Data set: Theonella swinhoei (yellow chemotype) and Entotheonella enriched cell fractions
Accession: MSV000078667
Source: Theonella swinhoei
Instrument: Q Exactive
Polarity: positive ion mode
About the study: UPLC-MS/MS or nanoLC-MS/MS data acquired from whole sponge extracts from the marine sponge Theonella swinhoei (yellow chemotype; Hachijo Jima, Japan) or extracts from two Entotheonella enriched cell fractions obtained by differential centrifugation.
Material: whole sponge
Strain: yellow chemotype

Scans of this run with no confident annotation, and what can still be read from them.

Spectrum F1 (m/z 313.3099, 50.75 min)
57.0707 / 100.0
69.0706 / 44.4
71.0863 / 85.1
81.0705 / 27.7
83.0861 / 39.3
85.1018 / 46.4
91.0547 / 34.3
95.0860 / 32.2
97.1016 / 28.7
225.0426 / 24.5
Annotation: By mass alone: 97.1016 C7H13+, 95.0860 C7H11+, 91.0547 C7H7+, 85.1018 C6H13+, 83.0861 C6H11+, 81.0705 C6H9+, 71.0863 C5H11+, 69.0706 C5H9+. Commonly read as 91.0547 (benzyl or tropylium), though other structures fit. No confident formula. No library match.

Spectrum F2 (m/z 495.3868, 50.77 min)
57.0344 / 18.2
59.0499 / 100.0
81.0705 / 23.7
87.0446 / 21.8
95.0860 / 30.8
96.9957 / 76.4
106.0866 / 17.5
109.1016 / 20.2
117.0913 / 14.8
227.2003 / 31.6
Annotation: By mass alone: 117.0913 C6H13O2+, 109.1016 C8H13+, 106.0866 C4H12NO2+, 95.0860 C7H11+, 87.0446 C4H7O2+, 81.0705 C6H9+, 59.0499 C3H7O+. No confident formula. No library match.

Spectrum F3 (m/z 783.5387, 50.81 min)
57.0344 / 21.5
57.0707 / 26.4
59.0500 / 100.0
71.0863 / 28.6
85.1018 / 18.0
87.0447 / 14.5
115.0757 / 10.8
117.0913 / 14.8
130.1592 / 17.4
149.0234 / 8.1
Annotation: By mass alone: 130.1592 C8H20N+, 117.0913 C6H13O2+, 115.0757 C6H11O2+, 87.0447 C4H7O2+, 85.1018 C6H13+, 71.0863 C5H11+, 59.0500 C3H7O+. No confident formula. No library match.

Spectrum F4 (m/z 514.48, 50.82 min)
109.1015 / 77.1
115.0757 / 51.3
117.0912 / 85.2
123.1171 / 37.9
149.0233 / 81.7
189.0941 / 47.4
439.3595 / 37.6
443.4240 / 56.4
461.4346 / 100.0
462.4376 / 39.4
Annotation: By mass alone: 123.1171 C9H15+, 117.0912 C6H13O2+, 115.0757 C6H11O2+, 109.1015 C8H13+. No confident formula. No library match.

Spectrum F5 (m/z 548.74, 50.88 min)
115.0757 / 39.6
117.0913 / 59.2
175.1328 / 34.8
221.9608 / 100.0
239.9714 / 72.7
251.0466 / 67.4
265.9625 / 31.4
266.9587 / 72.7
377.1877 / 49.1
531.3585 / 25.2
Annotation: By mass alone: 117.0913 C6H13O2+, 115.0757 C6H11O2+. No confident formula. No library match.

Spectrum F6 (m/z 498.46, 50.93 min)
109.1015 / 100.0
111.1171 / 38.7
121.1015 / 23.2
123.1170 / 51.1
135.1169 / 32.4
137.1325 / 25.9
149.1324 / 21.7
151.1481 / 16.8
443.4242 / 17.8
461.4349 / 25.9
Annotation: By mass alone: 123.1170 C9H15+, 121.1015 C9H13+, 111.1171 C8H15+, 109.1015 C8H13+. No confident formula. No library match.

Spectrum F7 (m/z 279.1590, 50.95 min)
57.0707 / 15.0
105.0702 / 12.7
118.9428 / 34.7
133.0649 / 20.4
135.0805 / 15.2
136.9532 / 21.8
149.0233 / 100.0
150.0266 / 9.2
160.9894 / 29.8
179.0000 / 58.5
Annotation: By mass alone: 105.0702 C8H9+, 57.0707 C4H9+. No confident formula. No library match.

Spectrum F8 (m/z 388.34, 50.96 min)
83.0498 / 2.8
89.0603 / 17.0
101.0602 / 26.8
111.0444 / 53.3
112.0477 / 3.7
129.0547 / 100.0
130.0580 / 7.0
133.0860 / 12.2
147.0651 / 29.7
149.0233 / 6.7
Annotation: By mass alone: 111.0444 C6H7O2+, 101.0602 C5H9O2+, 89.0603 C4H9O2+. Commonly read as 89.0603 (polyethylene glycol unit), though other structures fit. No confident formula. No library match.

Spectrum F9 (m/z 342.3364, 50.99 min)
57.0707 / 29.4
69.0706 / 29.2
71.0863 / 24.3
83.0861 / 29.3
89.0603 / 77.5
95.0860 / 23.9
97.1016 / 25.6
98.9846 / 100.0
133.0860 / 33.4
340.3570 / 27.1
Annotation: By mass alone: 97.1016 C7H13+, 95.0860 C7H11+, 89.0603 C4H9O2+, 83.0861 C6H11+, 71.0863 C5H11+, 69.0706 C5H9+, 57.0707 C4H9+. Commonly read as 89.0603 (polyethylene glycol unit), though other structures fit. No confident formula. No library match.

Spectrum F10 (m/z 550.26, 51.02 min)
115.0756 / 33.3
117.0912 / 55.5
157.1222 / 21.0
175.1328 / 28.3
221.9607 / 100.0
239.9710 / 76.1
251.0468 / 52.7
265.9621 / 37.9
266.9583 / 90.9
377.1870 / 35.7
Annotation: By mass alone: 117.0912 C6H13O2+, 115.0756 C6H11O2+. No confident formula. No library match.

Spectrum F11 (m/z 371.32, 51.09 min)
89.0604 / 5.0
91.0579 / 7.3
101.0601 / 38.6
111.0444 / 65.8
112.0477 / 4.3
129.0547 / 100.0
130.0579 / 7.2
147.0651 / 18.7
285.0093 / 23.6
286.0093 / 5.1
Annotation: By mass alone: 111.0444 C6H7O2+, 101.0601 C5H9O2+. No confident formula. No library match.

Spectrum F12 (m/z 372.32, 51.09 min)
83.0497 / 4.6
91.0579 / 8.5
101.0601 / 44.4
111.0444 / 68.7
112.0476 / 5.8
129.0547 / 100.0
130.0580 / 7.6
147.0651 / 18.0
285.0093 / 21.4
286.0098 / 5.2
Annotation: By mass alone: 111.0444 C6H7O2+, 101.0601 C5H9O2+. No confident formula. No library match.

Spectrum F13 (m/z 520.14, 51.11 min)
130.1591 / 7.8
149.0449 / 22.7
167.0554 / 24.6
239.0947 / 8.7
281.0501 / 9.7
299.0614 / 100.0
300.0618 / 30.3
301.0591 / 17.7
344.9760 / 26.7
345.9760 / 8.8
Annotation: Reads as siloxane background ion. (p = 0.95)

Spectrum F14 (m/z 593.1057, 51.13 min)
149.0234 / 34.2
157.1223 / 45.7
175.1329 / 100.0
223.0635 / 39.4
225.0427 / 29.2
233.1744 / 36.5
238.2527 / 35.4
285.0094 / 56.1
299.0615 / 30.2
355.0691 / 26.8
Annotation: Reads as siloxane background ion. (p = 0.95)

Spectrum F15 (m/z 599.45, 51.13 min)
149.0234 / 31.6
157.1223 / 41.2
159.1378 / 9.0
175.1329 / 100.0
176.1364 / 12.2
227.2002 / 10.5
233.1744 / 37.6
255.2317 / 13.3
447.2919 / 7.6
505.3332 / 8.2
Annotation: No confident formula. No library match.
